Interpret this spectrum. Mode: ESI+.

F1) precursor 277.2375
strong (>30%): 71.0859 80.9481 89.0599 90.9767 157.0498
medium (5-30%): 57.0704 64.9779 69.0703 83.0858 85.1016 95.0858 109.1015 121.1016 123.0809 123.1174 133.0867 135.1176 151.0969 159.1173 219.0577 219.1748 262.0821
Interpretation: [M+H]+ of C15H32O4; best candidate, uncertain: 2-[2-(2-nonoxyethoxy)ethoxy]ethanol, CCCCCCCCCOCCOCCOCCO. (p = 0.65). RT 6.1 min.
Fragment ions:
57.0704 C4H9+
69.0703 C5H9+
71.0859 C5H11+
83.0858 C6H11+
85.1016 C6H13+
95.0858 C7H11+
109.1015 C8H13+
121.1016 C9H13+
123.0809 C8H11O+
123.1174 C9H15+
135.1176 C10H15+
151.0969 C6H15O4+
Possible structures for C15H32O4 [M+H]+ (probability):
2-[2-(2-nonoxyethoxy)ethoxy]ethanol, CCCCCCCCCOCCOCCOCCO: 0.65
none of these: 0.35

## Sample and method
Acquired on: Q Exactive
Sample: run type: blank
Dataset: Nicotine Feeding Response Metabolomics
